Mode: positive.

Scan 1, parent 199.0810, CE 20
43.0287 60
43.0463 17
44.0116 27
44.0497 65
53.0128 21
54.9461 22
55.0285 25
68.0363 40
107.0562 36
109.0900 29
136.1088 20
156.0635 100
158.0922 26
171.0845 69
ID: The ion is C7H11N4O3+. A better scan would help confirm this. Elutes at 225 s.

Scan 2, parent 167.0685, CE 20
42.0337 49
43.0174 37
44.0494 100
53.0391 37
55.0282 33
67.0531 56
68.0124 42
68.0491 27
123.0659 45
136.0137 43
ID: Best ion formula, uncertain: C9H11O3+. A better scan would help confirm this. Much of the strong signal is not assigned to this ion. Elutes at 228 s.

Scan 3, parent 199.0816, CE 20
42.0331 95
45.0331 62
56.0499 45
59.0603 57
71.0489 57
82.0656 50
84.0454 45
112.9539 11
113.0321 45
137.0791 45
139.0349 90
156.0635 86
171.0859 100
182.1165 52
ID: The ion is C7H11N4O3+. A better scan would help confirm this. Elutes at 226 s.

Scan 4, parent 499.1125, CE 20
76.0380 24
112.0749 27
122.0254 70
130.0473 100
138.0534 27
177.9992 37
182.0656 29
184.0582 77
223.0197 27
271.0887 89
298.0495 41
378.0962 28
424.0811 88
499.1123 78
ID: Precursor loses C2H5NO2 to 424.0811. By mass alone: 138.0534 C7H8NO2+, 112.0749 C6H10NO+. No formula scored well. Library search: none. Elutes at 224 s.

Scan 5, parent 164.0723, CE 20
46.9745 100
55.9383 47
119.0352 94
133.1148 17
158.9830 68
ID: Best ion formula, uncertain: C6H14NO2S+. A better scan would help confirm this. Much of the strong signal is not assigned to this ion. Elutes at 226 s.

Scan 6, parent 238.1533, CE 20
41.0379 17 C3H5+
45.0332 24 C2H5O+
51.0214 8
84.0811 23 C5H10N+
89.0572 10
109.0743 12 C6H9N2+
121.0754 15 C7H9N2+
150.0721 9
162.0191 14
175.1211 9 C11H15N2+
192.0857 33
193.1316 100 C11H17N2O+
194.1354 34
220.0776 13
ID: Best ion formula, uncertain: C12H20N3O2+. A better scan would help confirm this. Elutes at 224 s.

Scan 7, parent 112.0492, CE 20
40.0186 24 C2H2N+
46.0356 6
52.0182 27 C3H2N+
67.0286 27 C3H3N2+
68.0193 26
95.0227 100 C4H3N2O+
101.0920 6
112.0508 24 C4H6N3O+ (precursor)
ID: Ion C4H6N3O+, likely [M+H]+ of C4H5N3O; structure open. A better scan would help confirm this. Elutes at 226 s.

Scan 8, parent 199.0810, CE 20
42.0334 16 C2H4N+
43.0177 17 C2H3O+
43.0280 33
43.0373 24
45.0333 14 C2H5O+
53.0131 54 C2HN2+
55.0294 15 C2H3N2+
70.0656 11
87.0437 13 C4H7O2+
97.0513 15
99.0168 15
123.0979 13
156.0628 100 C5H8N4O2+•
171.0880 41
ID: Ion C7H11N4O3+, likely [M+H]+ of C7H10N4O3; structure open. A better scan would help confirm this. Elutes at 228 s.
Candidates for C7H10N4O3 [M+H]+, with the chance of each: 0.09 N-(2-amino-4,6-dimethoxypyrimidin-5-yl)formamide, COc1nc(N)nc(OC)c1NC=O | 0.03 6-Amino-5-(N-methylformylamino)-1-methyluracil, CN(C=O)c1c(N)n(C)c(=O)[nH]c1=O | 0.88 something else

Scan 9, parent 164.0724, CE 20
43.0175 100 C2H3O+
43.0272 17
53.0115 46
58.0643 52 C3H8N+
61.0097 79 C2H5S+
151.0620 53
ID: Best ion formula, uncertain: C6H14NO2S+. Elutes at 228 s.

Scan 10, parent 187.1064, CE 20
41.0379 100 C3H5+
69.0979 13
112.1535 13
115.1562 13
135.0878 13
ID: Best ion formula, uncertain: C8H15N2O3+. A better scan would help confirm this. Elutes at 227 s.

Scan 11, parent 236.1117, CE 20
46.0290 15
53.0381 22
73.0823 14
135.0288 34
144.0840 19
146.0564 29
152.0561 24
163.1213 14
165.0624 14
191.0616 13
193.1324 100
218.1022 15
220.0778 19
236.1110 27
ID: Precursor loses H2O to 218.1022. By mass alone: 135.0288 C5H3N4O+, 53.0381 C4H5+. No formula scored well. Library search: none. Elutes at 227 s.

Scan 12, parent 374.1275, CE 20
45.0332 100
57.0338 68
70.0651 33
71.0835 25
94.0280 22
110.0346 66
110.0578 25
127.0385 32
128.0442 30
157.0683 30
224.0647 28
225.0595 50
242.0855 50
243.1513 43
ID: By mass alone: 127.0385 C6H7O3+, 110.0346 C4H4N3O+, 94.0280 C5H4NO+, 70.0651 C4H8N+, 45.0332 C2H5O+. Often a marker: 70.0651 (proline immonium); isomers are possible. No formula scored well. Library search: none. Elutes at 227 s.

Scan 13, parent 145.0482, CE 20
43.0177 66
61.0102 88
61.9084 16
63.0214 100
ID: Best ion formula, uncertain: C6H9O4+. A better scan would help confirm this. Much of the strong signal is not assigned to this ion. Elutes at 225 s.

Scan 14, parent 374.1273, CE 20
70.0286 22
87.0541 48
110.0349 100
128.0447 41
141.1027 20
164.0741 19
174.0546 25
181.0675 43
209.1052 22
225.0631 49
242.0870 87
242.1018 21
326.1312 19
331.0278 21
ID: Precursor loses C5H8O4 to 242.0870. By mass alone: 70.0286 C3H4NO+. No formula scored well. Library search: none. Elutes at 226 s.

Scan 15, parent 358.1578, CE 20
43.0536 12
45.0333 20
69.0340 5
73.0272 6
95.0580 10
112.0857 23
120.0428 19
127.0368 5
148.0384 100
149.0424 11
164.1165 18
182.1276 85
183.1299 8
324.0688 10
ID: Precursor loses C6H8O6 to 182.1276. Candidate ion formulas, none certain: C15H24N3O7+ 0.59. If right, neutral C15H23N3O7, [M+H]+. If C15H24N3O7+: fragments: 182.1276 C9H16N3O+, 164.1165 C9H14N3+, 148.0384 C8H6NO2+, 120.0428 C7H6NO+, 112.0857 C5H10N3+, 73.0272 C3H5O2+, 69.0340 C4H5O+, 45.0333 C2H5O+, 43.0536 C3H7+. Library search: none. Elutes at 225 s.

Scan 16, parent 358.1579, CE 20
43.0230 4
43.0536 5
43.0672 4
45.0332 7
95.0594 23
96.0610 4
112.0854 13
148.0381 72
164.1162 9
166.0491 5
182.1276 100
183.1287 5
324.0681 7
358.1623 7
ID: Precursor loses C6H8O6 to 182.1276. By mass alone: 95.0594 C5H7N2+, 45.0332 C2H5O+, 43.0536 C3H7+. Candidate ion formulas, none certain: C15H24N3O7+ 0.19. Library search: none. Elutes at 225 s.

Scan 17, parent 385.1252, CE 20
43.0177 30 C2H3O+
45.0335 20 C2H5O+
46.0646 23 C2H8N+
61.0111 15 C2H5S+
88.0217 15 C3H6NS+
134.0227 28 C7H4NO2+
136.0597 100 C4H10NO4+
137.0625 19
155.0790 18 C5H9N5O+•
162.0397 18 C6H4N5O+
181.9657 15
184.0960 15 C9H14NO3+
202.1095 34 C12H14N2O+•
235.0456 21 C11H9NO5+•
ID: Likely S-adenosylhomocysteine, Nc1ncnc2c1ncn2C1OC(CSCCC(N)C(=O)O)C(O)C1O (C14H20N6O5S, [M+H]+). Elutes at 225 s.
Candidates for C14H20N6O5S [M+H]+, with the chance of each: 0.78 S-adenosylhomocysteine, Nc1ncnc2c1ncn2C1OC(CSCCC(N)C(=O)O)C(O)C1O | 0.07 C[S+](CC(N)C(=O)[O-])CC1OC(n2cnc3c(N)ncnc32)C(O)C1O | 0.04 Nc1ncnc2c1N=NC2C1OC(CSCCC(N)C(=O)O)C(O)C1O | 0.03 NC(CCS)C(=O)Nc1ncnc2c1ncn2C1OC(CO)C(O)C1O | 0.08 something else

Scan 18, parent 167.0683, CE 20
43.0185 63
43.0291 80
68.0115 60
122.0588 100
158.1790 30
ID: Best ion formula, uncertain: C9H11O3+. A better scan would help confirm this. Much of the strong signal is not assigned to this ion. Elutes at 227 s.

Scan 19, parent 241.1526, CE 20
42.0329 3 C2H4N+
45.0333 1 C2H5O+
58.0653 11 C3H8N+
59.0679 1
70.0660 2
84.0800 2 C5H10N+
119.0575 1
128.1062 3 C7H14NO+
144.1019 2
155.1431 2
196.0957 9 C10H14NO3+
197.0997 3
198.1126 1
241.1529 100 C12H21N2O3+ (precursor)
ID: Best ion formula, uncertain: C12H21N2O3+. Elutes at 228 s.

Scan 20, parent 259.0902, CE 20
41.0384 32 C3H5+
41.0501 15
43.0174 28 C2H3O+
52.0172 13 C3H2N+
53.0023 14 C3HO+
56.0491 63 C3H6N+
67.0284 15 C3H3N2+
69.0329 15 C4H5O+
69.0442 33 C3H5N2+
84.0441 34 C4H6NO+
95.0242 25 C4H3N2O+
112.0501 100
130.0496 49 C5H8NO3+
213.0863 14 C9H13N2O4+
ID: Best ion formula, uncertain: C10H15N2O6+. A better scan would help confirm this. Elutes at 226 s.

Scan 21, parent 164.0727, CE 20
42.0339 75 C2H4N+
55.0536 21 C4H7+
60.0807 100 C3H10N+
61.0102 69 C2H5S+
119.0322 58
136.0426 31 C4H10NO2S+
ID: The ion is C6H14NO2S+. Likely class: Carboxylic acids and derivatives. A better scan would help confirm this. Elutes at 226 s.

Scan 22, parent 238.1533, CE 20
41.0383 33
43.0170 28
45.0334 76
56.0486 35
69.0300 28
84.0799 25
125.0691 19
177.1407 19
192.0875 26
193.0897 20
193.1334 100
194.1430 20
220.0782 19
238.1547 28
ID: Best ion formula, uncertain: C12H20N3O2+. A better scan would help confirm this. Elutes at 227 s.

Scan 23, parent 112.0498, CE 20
51.0100 84 C3HN+•
52.0174 100 C3H2N+
58.9950 57
69.0440 89 C3H5N2+
70.0009 61
79.9030 16
112.0490 71 C4H6N3O+ (precursor)
ID: Best ion formula, uncertain: C4H6N3O+. Elutes at 224 s.
Candidates for C4H5N3O [M+H]+, with the chance of each: 0.29 Cytosine, N=c1ccnc(O)[nH]1 | 0.71 something else

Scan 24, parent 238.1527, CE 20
43.0186 15
45.0333 100 C2H5O+
55.0286 15 C2H3N2+
58.9952 14
67.0540 17 C5H7+
86.0960 14 C5H12N+
120.0547 14 C6H6N3+
121.0735 16
160.1084 14
177.0650 14
177.1369 29 C11H17N2+
193.1326 100 C11H17N2O+
220.0800 16
238.1554 33 C12H20N3O2+ (precursor)
ID: Best ion formula, uncertain: C12H20N3O2+. A better scan would help confirm this. Elutes at 226 s.

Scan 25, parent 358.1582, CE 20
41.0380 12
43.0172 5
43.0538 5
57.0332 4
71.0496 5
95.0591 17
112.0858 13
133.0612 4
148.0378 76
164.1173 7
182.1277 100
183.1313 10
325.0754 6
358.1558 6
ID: Precursor loses C6H8O6 to 182.1277. By mass alone: 164.1173 C9H14N3+, 148.0378 C8H6NO2+, 112.0858 C5H10N3+, 43.0538 C3H7+, 43.0172 C2H3O+, 41.0380 C3H5+. Candidate ion formulas, none certain: C16H28N3O2S2+ 0.16. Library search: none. Elutes at 224 s.

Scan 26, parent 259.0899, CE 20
41.0382 9 C3H5+
42.0357 10
43.0179 12 C2H3O+
43.0548 12 C3H7+
44.0494 9 C2H6N+
56.0490 49 C3H6N+
59.0494 9 C3H7O+
61.0115 11
84.0437 38 C4H6NO+
112.0504 100
122.0695 11
130.0490 12 C5H8NO3+
148.0589 18 C5H10NO4+
180.1072 10
ID: Best ion formula, uncertain: C10H15N2O6+. Likely class: Carboxylic acids and derivatives. Elutes at 225 s.

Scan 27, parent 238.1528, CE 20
43.0292 16
45.0330 66 C2H5O+
55.0168 13 C3H3O+
56.0489 14 C3H6N+
84.0782 25
109.0740 14
122.0351 21 C7H6O2+•
165.0441 15
177.0633 14
185.0450 14
193.1316 100 C11H17N2O+
194.1361 24
220.0821 15
238.1537 41 C12H20N3O2+ (precursor)
ID: Best ion formula, uncertain: C12H20N3O2+. A better scan would help confirm this. Elutes at 226 s.

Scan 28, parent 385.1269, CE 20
43.0176 24 C2H3O+
44.0505 25
57.0695 64 C4H9+
88.0221 25
113.0590 35 C6H9O2+
134.0287 57
136.0603 100
142.0830 28
148.1054 30
152.0307 25
157.0777 28 C7H13N2S+
202.1063 52
234.1150 27
238.9705 26
ID: Tentatively S-adenosylhomocysteine, Nc1ncnc2c1ncn2C1OC(CSCCC(N)C(=O)O)C(O)C1O (C14H20N6O5S, [M+H]+). A better scan would help confirm this. Elutes at 224 s.
Candidates for C14H20N6O5S [M+H]+, with the chance of each: 0.70 S-adenosylhomocysteine, Nc1ncnc2c1ncn2C1OC(CSCCC(N)C(=O)O)C(O)C1O | 0.10 Nc1ccnc2c1nnn2C1OC(CSCCC(N)C(=O)O)C(O)C1O | 0.04 Nc1ncnc2c1N=NC2C1OC(CSCCC(N)C(=O)O)C(O)C1O | 0.16 something else

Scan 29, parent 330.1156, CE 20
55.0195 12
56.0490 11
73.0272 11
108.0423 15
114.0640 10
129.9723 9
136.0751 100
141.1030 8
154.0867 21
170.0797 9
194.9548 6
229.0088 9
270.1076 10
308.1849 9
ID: By mass alone: 170.0797 C8H12NO3+, 136.0751 C8H10NO+, 56.0490 C3H6N+. Often a marker: 136.0751 (tyrosine immonium); isomers are possible. Candidate ion formulas, none certain: C14H20NO8+ 0.17. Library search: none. Elutes at 225 s.

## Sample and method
Species: Homo sapiens
Instrument: Bruker TIMS tof MS
Extract: FASP residue (concentrate)
Material: urine
Sample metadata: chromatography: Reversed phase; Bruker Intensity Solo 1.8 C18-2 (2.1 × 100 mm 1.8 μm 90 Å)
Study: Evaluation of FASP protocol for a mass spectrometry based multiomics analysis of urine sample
